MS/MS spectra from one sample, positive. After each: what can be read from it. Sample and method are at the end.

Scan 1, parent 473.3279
473.329[100] "precursor", 471.351[6], 471.316[10], 471.277[8], 457.336[9], 457.292[8], 456.316[7], 455.316[27] "C29H43O4+ (loss of H2O)", 437.306[18] "C29H41O3+ (loss of 2 H2O)", 428.328[7], 427.323[39] "C28H43O3+ (loss of CH2O2)", 419.303[9], 409.316[14], 391.302[11] "C28H39O+ (loss of CH6O4)", 245.158[7], 231.138[10] "C15H19O2+", 213.166[6] "C16H21+", 205.158[7], 201.170[6], 199.150[10] "C15H19+", 191.143[11] "C13H19O+", 187.151[10], 173.135[10] "C13H17+", 159.119[13], 149.098[7] "C10H13O+", 147.119[6], 145.103[7] "C11H13+", 135.116[6] "C10H15+"
C29H45O5+; most likely C29H44O5 as [M+H]+. No structure assigned. Confidence 0.83. Observed at 6.0 min.

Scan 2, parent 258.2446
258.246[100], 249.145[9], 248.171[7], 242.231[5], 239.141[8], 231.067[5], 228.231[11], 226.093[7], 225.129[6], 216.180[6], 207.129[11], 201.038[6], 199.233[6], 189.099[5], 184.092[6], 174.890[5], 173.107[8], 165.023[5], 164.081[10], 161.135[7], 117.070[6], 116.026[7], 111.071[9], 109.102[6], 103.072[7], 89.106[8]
Best ion formula, uncertain: C15H32NO2+. This scan alone may not settle the call. Observed at 6.0 min.

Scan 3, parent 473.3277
473.328[100] "precursor", 456.319[9], 455.316[16] "C29H43O4+ (loss of H2O)", 438.304[4], 437.305[12] "C29H41O3+ (loss of 2 H2O)", 428.324[7], 427.321[30] "C28H43O3+ (loss of CH2O2)", 419.293[5] "C29H39O2+ (loss of 3 H2O)", 409.310[13] "C28H41O2+ (loss of CH2O2 + H2O)", 391.296[8], 247.172[5] "C16H23O2+", 245.156[5] "C16H21O2+", 233.157[7], 231.142[4], 219.137[5] "C14H19O2+", 217.162[7], 205.162[4], 199.150[5] "C15H19+", 191.145[7] "C13H19O+", 187.151[7], 185.133[9] "C14H17+", 175.150[4] "C13H19+", 173.135[7], 161.134[8] "C12H17+", 159.120[5], 149.099[9], 135.118[4] "C10H15+", 121.102[4] "C9H13+"
C29H45O5+; most likely C29H44O5 as [M+H]+. No structure assigned. Confidence 0.84. Observed at 6.0 min.

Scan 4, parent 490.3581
488.316[13], 488.272[12], 487.342[16], 487.306[13], 475.333[13], 474.326[15] "C28H44NO5+ (loss of CH4)", 473.332[100] "C29H45O5+ (loss of NH3)", 472.281[11], 471.308[14], 455.316[18] "C29H43O4+ (loss of H2O + NH3)", 443.312[12], 427.327[21], 425.337[13], 425.288[10], 407.304[12], 391.295[10], 233.158[15], 199.148[12] "C15H19+", 189.165[14] "C14H21+", 187.149[15] "C14H19+", 183.120[11], 175.149[14] "C13H19+", 175.117[10], 173.132[15] "C13H17+", 171.118[10] "C13H15+", 161.137[14], 131.086[12] "C10H11+", 121.103[13]
Best ion formula, uncertain: C29H48NO5+. This scan alone may not settle the call. Confidence 0.81. Observed at 6.0 min.

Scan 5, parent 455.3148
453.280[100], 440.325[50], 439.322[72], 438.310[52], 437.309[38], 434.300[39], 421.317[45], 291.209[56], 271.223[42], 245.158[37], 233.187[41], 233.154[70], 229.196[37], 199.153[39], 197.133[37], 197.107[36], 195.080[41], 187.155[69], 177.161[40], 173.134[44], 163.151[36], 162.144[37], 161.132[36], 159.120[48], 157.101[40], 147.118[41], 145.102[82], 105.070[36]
Best ion formula, uncertain: C29H43O4+. This scan alone may not settle the call. Observed at 6.0 min.

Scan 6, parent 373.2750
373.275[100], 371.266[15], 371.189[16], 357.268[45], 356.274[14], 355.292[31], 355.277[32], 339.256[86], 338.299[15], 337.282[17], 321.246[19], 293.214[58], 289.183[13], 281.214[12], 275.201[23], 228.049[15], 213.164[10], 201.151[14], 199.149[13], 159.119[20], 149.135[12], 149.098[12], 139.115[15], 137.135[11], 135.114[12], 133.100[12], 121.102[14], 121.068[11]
Ion formula C24H37O3+; adduct and structure open. This scan alone may not settle the call. Observed at 6.1 min.

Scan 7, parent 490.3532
488.345[24], 488.314[24], 487.275[12], 474.334[24], 473.328[100] "C29H45O5+ (loss of NH3)", 471.318[19], 455.321[22] "C29H43O4+ (loss of H2O + NH3)", 453.335[12], 453.298[14], 451.285[14], 443.321[21] "C28H43O4+ (loss of CH5NO)", 435.296[12], 427.317[21], 425.311[16], 409.304[18], 379.290[12], 372.251[12], 343.299[11] "C24H39O+ (loss of C5H9NO4)", 245.191[11] "C17H25O+", 233.156[11] "C15H21O2+", 217.124[13] "C14H17O2+", 197.145[13], 173.134[31] "C13H17+", 171.118[15] "C13H15+", 163.149[16] "C12H19+", 159.121[14], 149.099[14], 133.066[11] "C9H9O+"
Best ion formula, uncertain: C29H48NO5+. Confidence 0.60. Observed at 6.1 min.
Chance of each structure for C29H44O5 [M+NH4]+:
  C=C(C)C1CCC2(C(=O)O)CCC3(C)C(CCC4C5(C)C(O)OC(=O)C(C)(C)C5CCC43C)C12 0.14
  other 0.86

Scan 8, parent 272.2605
272.262[5] "precursor", 270.171[5], 257.189[5], 256.229[5] "C15H30NO2+ (loss of CH4)", 255.298[3], 255.250[10], 255.163[4], 254.250[100] "C16H32NO+ (loss of H2O)", 253.204[10], 251.149[6], 237.227[5], 236.235[4], 236.208[5], 223.138[7], 221.052[5], 213.114[3], 208.058[3], 195.114[6], 136.932[13], 81.068[6], 76.038[7] "C2H6NO2+ (loss of C14H28)"
Best ion formula, uncertain: C16H34NO2+. Confidence 0.81. Observed at 6.1 min.

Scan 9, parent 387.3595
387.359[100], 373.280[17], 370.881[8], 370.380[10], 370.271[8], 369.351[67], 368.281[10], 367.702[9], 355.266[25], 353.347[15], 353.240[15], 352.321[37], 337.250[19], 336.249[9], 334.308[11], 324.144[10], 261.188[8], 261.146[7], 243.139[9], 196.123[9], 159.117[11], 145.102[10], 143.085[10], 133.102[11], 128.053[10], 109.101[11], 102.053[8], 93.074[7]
Best ion formula, uncertain: C22H47N2O3+. This scan alone may not settle the call. Observed at 6.1 min.

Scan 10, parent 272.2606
272.263[24], 269.081[10], 265.079[6], 255.258[13], 255.147[13], 254.251[100] "C16H32NO+ (loss of H2O)", 252.142[10], 239.127[8], 225.120[3], 219.106[9], 214.112[12], 212.245[6], 206.070[8], 191.174[6], 171.040[10], 155.125[8], 131.089[11], 130.064[4], 129.140[11], 95.076[6], 93.069[6] "C7H9+ (loss of C9H25NO2)", 91.053[6], 81.069[7] "C6H9+ (loss of C10H25NO2)", 79.055[7] "C6H7+ (loss of C10H27NO2)"
Best ion formula, uncertain: C16H34NO2+. Confidence 0.81. Observed at 6.1 min.

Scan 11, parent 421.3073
419.334[5], 419.299[7], 419.224[5], 415.756[5], 404.306[18], 403.298[100] "C24H39N2O3+ (loss of H2O)", 402.352[4], 374.216[5], 362.285[4], 302.141[4], 273.190[21], 255.182[5], 245.188[6] "C12H25N2O3+ (loss of C12H16O)", 227.182[5] "C17H23+ (loss of C7H18N2O4)", 211.151[5], 199.109[4], 175.081[5], 169.101[5] "C13H13+", 163.079[4], 159.114[5] "C7H15N2O2+", 155.089[4], 151.076[9] "C9H11O2+", 147.085[9], 143.086[7] "C11H11+", 133.065[9] "C9H9O+", 131.121[12], 114.091[4] "C6H12NO+", 109.100[6] "C8H13+"
Best ion formula, uncertain: C24H41N2O4+. Confidence 0.69. Observed at 6.1 min.

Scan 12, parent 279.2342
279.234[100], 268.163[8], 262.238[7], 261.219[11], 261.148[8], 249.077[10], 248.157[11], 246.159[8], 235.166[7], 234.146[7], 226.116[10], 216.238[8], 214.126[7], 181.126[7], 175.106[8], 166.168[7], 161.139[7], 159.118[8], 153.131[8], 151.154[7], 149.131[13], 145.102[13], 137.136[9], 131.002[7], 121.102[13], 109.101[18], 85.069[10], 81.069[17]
Best ion formula, uncertain: C18H31O2+. Observed at 6.1 min.

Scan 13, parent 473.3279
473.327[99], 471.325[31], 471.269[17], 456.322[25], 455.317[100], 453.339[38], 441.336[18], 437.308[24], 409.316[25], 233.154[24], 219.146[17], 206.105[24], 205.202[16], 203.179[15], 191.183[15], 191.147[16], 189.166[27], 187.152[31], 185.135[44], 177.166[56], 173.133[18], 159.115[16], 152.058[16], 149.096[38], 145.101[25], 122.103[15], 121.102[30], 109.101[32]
Best ion formula, uncertain: C29H45O5+. Observed at 6.2 min.

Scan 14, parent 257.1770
257.178[14] "precursor", 255.158[10], 243.046[6], 239.154[31], 233.131[12], 230.151[6], 229.145[100] "C12H21O4+ (loss of C2H4)", 228.242[7], 225.083[8], 219.049[8], 211.135[29] "C12H19O3+ (loss of C2H6O)", 206.117[6], 194.132[8], 193.122[20] "C12H17O2+ (loss of C2H8O2)", 175.113[33] "C12H15O+ (loss of C2H10O3)", 165.129[44] "C11H17O+ (loss of C3H8O3)", 157.099[15], 149.011[14], 148.129[18], 147.116[8] "C11H15+ (loss of C3H10O4)", 133.102[20] "C10H13+ (loss of C4H12O4)", 123.120[19], 119.080[9], 115.075[9] "C6H11O2+ (loss of C8H14O2)", 107.052[10], 105.071[10] "C8H9+ (loss of C6H16O4)", 97.063[9], 91.058[10]
Best ion formula, uncertain: C14H25O4+. This scan alone may not settle the call. Confidence 0.79. Observed at 6.2 min.

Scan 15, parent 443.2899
443.291[100] "precursor", 441.341[12], 441.297[6], 441.263[9], 431.260[7], 427.324[7], 423.323[7], 417.235[6], 416.243[12], 407.332[6], 330.168[12] "C17H25NNaO4+ (loss of C7H15N)", 318.160[6], 271.182[6] "C17H23N2O+ (loss of C7H17NaO3)", 230.125[7], 221.149[7] "C9H21N2O4+", 203.185[6], 202.125[6] "C13H16NO+", 191.181[8] "C14H23+", 189.165[6] "C14H21+", 186.136[8], 173.130[7], 161.176[5], 159.116[8], 132.107[6], 132.089[7], 132.010[9], 119.087[6] "C9H11+", 79.054[7] "C6H7+"
Best ion formula, uncertain: C24H40N2NaO4+. Another ion of the same compound would help confirm this. Confidence 0.79. Observed at 6.2 min.

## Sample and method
Organism: Mus musculus
Acquired on: maXis
Preparation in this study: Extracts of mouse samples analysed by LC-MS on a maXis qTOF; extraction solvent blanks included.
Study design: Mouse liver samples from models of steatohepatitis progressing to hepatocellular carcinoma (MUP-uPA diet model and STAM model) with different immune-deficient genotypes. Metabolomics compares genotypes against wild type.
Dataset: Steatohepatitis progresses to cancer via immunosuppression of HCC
Tags: HCC, NAFLD, NASH
